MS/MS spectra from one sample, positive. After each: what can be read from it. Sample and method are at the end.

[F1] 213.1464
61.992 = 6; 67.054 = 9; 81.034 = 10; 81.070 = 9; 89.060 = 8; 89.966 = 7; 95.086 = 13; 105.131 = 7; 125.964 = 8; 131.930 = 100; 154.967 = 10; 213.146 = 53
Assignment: The ion is C10H22NaO3+. Another ion of the same compound would help confirm this. Some main peaks are unassigned, so the spectrum may be mixed. RT 677 s.

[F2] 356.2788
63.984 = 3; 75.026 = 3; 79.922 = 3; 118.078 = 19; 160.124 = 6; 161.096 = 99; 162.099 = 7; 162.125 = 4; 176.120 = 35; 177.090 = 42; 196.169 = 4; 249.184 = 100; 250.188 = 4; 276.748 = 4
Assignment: Best ion formula, uncertain: C20H38NO4+. RT 679 s.
Assigned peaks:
m/z 118.078 C9H10+•
m/z 161.096 C11H13O+ (loss of C9H25NO3)
m/z 176.120 C12H16O+•
m/z 177.090 C11H13O2+ (loss of C9H25NO2)

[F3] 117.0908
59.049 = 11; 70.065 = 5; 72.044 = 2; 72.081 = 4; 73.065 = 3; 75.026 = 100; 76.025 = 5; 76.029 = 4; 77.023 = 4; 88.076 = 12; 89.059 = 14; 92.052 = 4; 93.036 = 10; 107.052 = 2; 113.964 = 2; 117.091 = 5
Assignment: The ion is C6H13O2+. May be an in-source fragment. Some main peaks are unassigned, so the spectrum may be mixed. RT 683 s.

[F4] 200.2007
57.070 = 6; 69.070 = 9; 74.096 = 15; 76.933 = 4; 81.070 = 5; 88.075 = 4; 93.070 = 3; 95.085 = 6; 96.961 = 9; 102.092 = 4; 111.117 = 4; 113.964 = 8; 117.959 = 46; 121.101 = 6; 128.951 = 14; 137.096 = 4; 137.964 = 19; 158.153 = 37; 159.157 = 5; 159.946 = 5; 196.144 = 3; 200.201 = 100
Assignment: Likely formula C12H25NO ([M+H]+, ion C12H26NO+). RT 678 s.

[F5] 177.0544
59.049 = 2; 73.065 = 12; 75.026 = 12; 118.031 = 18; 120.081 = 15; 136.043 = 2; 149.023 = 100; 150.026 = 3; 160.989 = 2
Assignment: Precursor loses C2H4 to 149.023. Tentative formulas, best first: C10H9O3+ (score 0.85, explains 45%). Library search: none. RT 679 s.

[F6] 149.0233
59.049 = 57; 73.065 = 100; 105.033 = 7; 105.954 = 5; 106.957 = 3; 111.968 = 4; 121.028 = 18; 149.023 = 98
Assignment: The ion is C8H5O3+. This scan alone may not settle the call. Some main peaks are unassigned, so the spectrum may be mixed. RT 671 s.

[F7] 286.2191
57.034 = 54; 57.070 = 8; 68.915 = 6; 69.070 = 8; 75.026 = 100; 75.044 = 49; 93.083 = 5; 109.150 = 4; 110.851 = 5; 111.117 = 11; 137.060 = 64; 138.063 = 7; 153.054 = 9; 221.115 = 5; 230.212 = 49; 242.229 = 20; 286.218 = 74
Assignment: Precursor loses CO2 to 242.229. By mass alone: 111.117 C8H15+, 75.044 C3H7O2+, 69.070 C5H9+, 57.070 C4H9+, 57.034 C3H5O+. No formula scored well. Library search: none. RT 676 s.

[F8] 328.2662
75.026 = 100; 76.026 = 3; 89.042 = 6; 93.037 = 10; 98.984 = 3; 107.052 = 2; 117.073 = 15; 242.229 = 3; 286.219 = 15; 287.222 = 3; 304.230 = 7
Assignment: Precursor loses C3H6 to 286.219. Tentative formulas, best first: C19H38NOS+ (score 0.23, explains 71%). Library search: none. RT 672 s.

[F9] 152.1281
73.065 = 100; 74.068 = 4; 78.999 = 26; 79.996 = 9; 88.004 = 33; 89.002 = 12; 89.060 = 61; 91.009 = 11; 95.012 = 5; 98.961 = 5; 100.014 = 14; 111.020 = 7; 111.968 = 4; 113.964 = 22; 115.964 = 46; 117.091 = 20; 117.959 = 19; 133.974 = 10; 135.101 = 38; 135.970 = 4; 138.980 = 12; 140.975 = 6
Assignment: [M+NH4]+ of C6H14O3; best candidate, uncertain: 2-(2-Ethoxyethoxy)ethanol, CCOCCOCCO. RT 673 s.
Assigned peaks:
m/z 73.065 C4H9O+ (loss of C2H9NO2)
m/z 89.060 C4H9O2+ (loss of C2H9NO)
m/z 117.091 C6H13O2+ (loss of H2O + NH3)
m/z 135.101 C6H15O3+ (loss of NH3)
Ranked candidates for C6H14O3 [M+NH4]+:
2-(2-Ethoxyethoxy)ethanol, CCOCCOCCO, p=67%
none of these, p=33%

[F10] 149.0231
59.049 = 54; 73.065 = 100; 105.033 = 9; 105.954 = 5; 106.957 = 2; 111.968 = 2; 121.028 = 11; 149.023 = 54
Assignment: The ion is C8H5O3+. This scan alone may not settle the call. Some main peaks are unassigned, so the spectrum may be mixed. RT 682 s.

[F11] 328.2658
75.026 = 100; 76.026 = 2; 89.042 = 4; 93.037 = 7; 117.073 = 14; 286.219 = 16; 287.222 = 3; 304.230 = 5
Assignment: Precursor loses C3H6 to 286.219. Tentative formulas, best first: C19H38NOS+ (score 0.10, explains 75%). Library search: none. RT 682 s.

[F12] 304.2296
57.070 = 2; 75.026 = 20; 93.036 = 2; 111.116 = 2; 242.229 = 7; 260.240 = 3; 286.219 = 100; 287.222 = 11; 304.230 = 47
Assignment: Precursor loses H2O to 286.219. Tentative formulas, best first: C16H34NO2S+ (score 0.32, explains 79%). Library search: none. RT 682 s.

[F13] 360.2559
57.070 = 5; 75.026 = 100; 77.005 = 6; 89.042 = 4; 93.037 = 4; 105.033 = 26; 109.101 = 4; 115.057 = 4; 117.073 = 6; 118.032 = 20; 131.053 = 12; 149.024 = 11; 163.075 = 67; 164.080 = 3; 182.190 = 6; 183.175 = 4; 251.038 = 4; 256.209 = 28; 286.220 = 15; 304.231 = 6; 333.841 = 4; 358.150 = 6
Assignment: Tentative formulas, best first: C19H38NO3S+ (score 0.80, explains 89%). If right, neutral C19H37NO3S, [M+H]+. Under C19H38NO3S+: main product ions: 304.231 C16H34NO2S+, 286.220 C16H32NOS+, 256.209 C15H30NS+, 183.175 C12H23O+, 182.190 C12H24N+, 163.075 C10H11O2+, 131.053 C6H11OS+, 118.032 C4H8NOS+, 117.073 C6H13S+, 105.033 C7H5O+, 93.037 C3H9OS+, 77.005 C2H5OS+, 75.026 C3H7S+, 57.070 C4H9+. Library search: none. RT 675 s.

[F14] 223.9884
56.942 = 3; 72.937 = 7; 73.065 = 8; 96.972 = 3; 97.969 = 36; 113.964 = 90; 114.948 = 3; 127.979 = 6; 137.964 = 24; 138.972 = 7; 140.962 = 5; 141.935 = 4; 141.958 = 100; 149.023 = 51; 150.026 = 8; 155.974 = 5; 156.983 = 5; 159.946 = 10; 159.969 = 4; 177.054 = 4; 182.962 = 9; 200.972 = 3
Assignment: Reads as inorganic or metal-containing ion. RT 673 s.

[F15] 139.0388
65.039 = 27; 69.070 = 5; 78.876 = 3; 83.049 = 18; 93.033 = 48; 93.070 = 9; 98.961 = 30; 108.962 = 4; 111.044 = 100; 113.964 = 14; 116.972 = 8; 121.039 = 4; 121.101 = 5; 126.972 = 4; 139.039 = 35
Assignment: [M+H]+ of C7H6O3; best candidate, uncertain: 3,4-Dihydroxybenzaldehyde, O=Cc1ccc(O)c(O)c1. RT 678 s.
Assigned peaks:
m/z 65.039 C5H5+ (loss of C2H2O3)
m/z 83.049 C5H7O+ (loss of C2O2)
m/z 93.033 C6H5O+ (loss of CH2O2)
m/z 111.044 C6H7O2+ (loss of CO)
m/z 139.039 precursor
Ranked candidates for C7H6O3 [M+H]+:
3,4-Dihydroxybenzaldehyde, O=Cc1ccc(O)c(O)c1, p=59%
2,3-Dihydroxybenzaldehyde, O=Cc1cccc(O)c1O, p=6%
2,5-Dihydroxybenzaldehyde, O=Cc1cc(O)ccc1O, p=4%
none of these, p=31%

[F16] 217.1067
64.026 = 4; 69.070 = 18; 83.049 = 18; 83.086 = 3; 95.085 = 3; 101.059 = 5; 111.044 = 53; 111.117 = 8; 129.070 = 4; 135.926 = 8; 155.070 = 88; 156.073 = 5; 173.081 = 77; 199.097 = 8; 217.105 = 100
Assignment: Tentatively Lactone G (AA-DEG), O=C1CCCCC(=O)OCCOCCO1 or a related isomer (C10H16O5, [M+H]+). RT 679 s.
Assigned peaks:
m/z 69.070 C5H9+ (loss of C5H8O5)
m/z 83.049 C5H7O+ (loss of C5H10O4)
m/z 101.059 C5H9O2+ (loss of C5H8O3)
m/z 111.044 C6H7O2+ (loss of C4H10O3)
m/z 111.117 C8H15+ (loss of C2H2O5)
m/z 155.070 C8H11O3+ (loss of C2H6O2)
m/z 173.081 C8H13O4+ (loss of C2H4O)
m/z 199.097 C10H15O4+ (loss of H2O)
m/z 217.105 precursor
Ranked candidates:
Lactone G (AA-DEG), O=C1CCCCC(=O)OCCOCCO1 as [M+H]+, p=47%
bis(2-hydroxyethyl) hexanedioate, O=C(CCCCC(=O)OCCO)OCCO as [M+H-H2O]+, p=7%
6-[2-(2-hydroxyethoxy)ethoxy]-6-oxohexanoic acid, O=C(O)CCCCC(=O)OCCOCCO as [M+H-H2O]+, p=6%
none of these, p=40%

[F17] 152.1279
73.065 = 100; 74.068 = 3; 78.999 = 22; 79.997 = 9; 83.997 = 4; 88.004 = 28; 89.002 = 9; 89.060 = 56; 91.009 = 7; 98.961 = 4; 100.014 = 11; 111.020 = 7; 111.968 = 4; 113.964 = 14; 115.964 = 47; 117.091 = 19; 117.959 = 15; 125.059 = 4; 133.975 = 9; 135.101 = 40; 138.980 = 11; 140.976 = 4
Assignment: [M+NH4]+ of C6H14O3; best candidate, uncertain: 2-(2-Ethoxyethoxy)ethanol, CCOCCOCCO. RT 684 s.
Assigned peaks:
m/z 73.065 C4H9O+ (loss of C2H9NO2)
m/z 89.060 C4H9O2+ (loss of C2H9NO)
m/z 117.091 C6H13O2+ (loss of H2O + NH3)
m/z 135.101 C6H15O3+ (loss of NH3)
Ranked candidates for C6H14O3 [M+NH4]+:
2-(2-Ethoxyethoxy)ethanol, CCOCCOCCO, p=67%
none of these, p=33%

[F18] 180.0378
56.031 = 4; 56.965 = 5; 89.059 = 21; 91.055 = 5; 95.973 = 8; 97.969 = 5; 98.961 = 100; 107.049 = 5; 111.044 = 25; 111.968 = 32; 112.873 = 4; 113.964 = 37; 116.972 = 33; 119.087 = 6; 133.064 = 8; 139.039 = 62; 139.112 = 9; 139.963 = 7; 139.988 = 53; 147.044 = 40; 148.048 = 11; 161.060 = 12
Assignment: By mass alone: 111.044 C6H7O2+. No formula scored well. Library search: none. RT 675 s.

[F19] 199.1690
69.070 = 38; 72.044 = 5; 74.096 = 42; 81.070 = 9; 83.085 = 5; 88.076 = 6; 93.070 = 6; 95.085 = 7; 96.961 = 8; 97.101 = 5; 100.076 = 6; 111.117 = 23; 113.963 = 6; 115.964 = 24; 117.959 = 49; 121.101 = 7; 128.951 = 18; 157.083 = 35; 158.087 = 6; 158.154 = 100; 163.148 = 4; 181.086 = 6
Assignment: Likely formula C12H22O2 ([M+H]+, ion C12H23O2+). Some main peaks are unassigned, so the spectrum may be mixed. RT 679 s.

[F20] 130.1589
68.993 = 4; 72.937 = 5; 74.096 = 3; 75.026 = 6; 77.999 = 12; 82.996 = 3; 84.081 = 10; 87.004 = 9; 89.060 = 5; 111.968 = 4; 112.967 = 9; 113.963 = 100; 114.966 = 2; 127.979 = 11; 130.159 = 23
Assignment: Best ion formula, uncertain: C8H20N+. May be an in-source fragment. Some main peaks are unassigned, so the spectrum may be mixed. RT 682 s.

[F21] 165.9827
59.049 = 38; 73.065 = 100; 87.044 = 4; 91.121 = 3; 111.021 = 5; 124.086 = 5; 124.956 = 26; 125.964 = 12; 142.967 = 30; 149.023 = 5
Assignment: No formula scored well. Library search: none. RT 677 s.

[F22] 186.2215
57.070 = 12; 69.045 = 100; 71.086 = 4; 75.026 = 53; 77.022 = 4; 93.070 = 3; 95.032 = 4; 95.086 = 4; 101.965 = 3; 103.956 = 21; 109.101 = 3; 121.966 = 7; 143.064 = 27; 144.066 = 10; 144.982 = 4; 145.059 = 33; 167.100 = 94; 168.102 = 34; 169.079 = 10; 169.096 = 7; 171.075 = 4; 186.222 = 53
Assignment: Best ion formula, uncertain: C12H28N+. This spectrum alone may not be enough to confirm it. Some main peaks are unassigned, so the spectrum may be mixed. RT 673 s.

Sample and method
Listed for the study as a whole: Aspergillaceae sp., Meruliaceae sp.
Mass spectrometer: Q Exactive Plus
Extract: 50/50 methanol/water
Material: unwetted wood shavings
Study: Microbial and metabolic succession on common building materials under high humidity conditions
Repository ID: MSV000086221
